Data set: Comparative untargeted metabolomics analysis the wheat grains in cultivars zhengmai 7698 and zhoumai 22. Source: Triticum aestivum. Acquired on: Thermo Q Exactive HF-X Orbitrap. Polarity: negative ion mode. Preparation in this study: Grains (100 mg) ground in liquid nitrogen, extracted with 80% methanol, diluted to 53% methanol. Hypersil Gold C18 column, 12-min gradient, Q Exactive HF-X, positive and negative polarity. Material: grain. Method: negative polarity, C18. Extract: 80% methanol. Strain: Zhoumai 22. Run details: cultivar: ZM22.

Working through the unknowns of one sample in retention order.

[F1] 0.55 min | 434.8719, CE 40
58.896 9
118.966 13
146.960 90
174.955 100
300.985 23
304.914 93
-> Reads as inorganic or metal-containing ion. (p = 0.80)

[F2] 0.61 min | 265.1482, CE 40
96.959 76 HO4S-
112.985 16
152.895 20
221.149 31
265.147 100 precursor
-> Best ion formula, uncertain: C12H25O4S-. (p = 0.64) The spectrum may be mixed.
Structure candidates for C12H26O4S [M-H]-, most likely first: Dodecyl sulfate, CCCCCCCCCCCCOS(=O)(=O)O (0.37) | other (0.63)

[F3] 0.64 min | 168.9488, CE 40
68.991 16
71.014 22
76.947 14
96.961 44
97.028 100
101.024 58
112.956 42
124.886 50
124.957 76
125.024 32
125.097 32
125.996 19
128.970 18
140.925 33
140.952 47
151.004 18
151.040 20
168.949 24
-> Reads as inorganic or metal-containing ion. (p = 0.80) The spectrum may be mixed.

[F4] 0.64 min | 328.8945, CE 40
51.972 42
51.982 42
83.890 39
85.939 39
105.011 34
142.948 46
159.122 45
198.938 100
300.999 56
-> Best ion formula, uncertain: C10H5Cl4O4-. Some main peaks are unassigned, so the spectrum may be mixed. The spectrum may be mixed.

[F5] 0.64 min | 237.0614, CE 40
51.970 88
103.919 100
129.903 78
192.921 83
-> Ion formula C8H13O8-; adduct and structure open. This ion alone may not settle the call. Some main peaks are unassigned, so the spectrum may be mixed. The spectrum may be mixed.

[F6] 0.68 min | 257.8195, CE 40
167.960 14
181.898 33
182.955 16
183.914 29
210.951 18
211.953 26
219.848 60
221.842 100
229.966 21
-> Reads as inorganic or metal-containing ion. (p = 0.80) The spectrum may be mixed.

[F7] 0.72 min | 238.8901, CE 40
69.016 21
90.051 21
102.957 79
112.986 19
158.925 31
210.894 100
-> Reads as inorganic or metal-containing ion. (p = 0.80) The spectrum may be mixed.

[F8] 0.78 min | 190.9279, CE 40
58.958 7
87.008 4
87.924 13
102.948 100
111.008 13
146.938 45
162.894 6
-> Reads as inorganic or metal-containing ion. (p = 0.80)

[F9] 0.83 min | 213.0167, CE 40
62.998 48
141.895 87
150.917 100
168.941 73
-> Reads as inorganic or metal-containing ion. (p = 0.65) The spectrum may be mixed.

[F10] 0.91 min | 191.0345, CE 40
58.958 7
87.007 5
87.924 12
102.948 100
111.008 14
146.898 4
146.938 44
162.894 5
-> Reads as inorganic or metal-containing ion. (p = 0.80) The spectrum may be mixed.

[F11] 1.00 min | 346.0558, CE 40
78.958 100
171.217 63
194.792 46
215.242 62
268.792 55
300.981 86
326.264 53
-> Likely formula C10H14N5O7P ([M-H]-, ion C10H13N5O7P-). Some main peaks are unassigned, so the spectrum may be mixed.

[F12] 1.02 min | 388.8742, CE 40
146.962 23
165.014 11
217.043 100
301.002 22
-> Reads as inorganic or metal-containing ion. This scan alone may not settle the call. (p = 0.78)

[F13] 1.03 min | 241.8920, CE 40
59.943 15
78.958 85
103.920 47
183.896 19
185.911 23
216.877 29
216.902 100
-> Reads as inorganic or metal-containing ion. (p = 0.65) The spectrum may be mixed.

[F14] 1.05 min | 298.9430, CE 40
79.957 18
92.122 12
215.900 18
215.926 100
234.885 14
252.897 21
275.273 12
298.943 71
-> Reads as inorganic or metal-containing ion. (p = 0.65)

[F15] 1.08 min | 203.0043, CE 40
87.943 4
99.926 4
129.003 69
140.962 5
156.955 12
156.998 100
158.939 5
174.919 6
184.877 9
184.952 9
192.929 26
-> Mass differences fit CH2O2 to 156.998, C2H2O3 to 129.003. The spectrum may be mixed.

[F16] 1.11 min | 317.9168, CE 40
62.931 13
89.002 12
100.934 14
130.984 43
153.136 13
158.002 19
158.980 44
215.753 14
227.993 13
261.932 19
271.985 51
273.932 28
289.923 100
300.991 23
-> Reads as inorganic or metal-containing ion. (p = 0.80)

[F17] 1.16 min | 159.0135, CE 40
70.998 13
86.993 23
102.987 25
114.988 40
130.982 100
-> Probably not a sample metabolite as such: magnesium adduct ion, MgC4H7O5-. (p = 0.65) The spectrum may be mixed.

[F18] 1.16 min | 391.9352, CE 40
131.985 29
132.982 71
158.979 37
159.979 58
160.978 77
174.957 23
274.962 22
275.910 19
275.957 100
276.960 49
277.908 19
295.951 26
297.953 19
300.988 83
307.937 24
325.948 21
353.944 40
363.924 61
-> Reads as inorganic or metal-containing ion. (p = 0.65) The spectrum may be mixed.

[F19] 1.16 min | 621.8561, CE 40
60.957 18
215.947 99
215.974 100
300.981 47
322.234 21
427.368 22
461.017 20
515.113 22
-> Reads as inorganic or metal-containing ion. (p = 0.65)

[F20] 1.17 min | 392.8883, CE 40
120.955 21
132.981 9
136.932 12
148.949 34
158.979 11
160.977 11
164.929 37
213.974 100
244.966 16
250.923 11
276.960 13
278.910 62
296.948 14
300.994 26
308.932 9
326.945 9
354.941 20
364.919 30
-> Reads as inorganic or metal-containing ion. (p = 0.80)

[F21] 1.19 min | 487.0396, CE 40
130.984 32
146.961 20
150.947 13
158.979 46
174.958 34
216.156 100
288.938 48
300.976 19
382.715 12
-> Reads as inorganic or metal-containing ion. (p = 0.65) The spectrum may be mixed.

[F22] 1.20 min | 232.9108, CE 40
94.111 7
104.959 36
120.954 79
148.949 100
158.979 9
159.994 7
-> Reads as inorganic or metal-containing ion. (p = 0.80)

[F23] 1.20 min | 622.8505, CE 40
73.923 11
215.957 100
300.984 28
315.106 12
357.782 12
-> Reads as inorganic or metal-containing ion. (p = 0.65)

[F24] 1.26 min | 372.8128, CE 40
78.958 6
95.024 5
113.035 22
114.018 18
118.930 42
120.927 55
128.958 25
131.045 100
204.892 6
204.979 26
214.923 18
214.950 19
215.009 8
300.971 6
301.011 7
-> No confident match or formula.

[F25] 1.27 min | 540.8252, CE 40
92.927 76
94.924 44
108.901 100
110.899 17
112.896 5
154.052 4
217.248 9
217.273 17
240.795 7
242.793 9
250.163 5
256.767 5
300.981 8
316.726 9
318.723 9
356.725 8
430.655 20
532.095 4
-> Reads as inorganic or metal-containing ion. (p = 0.65)
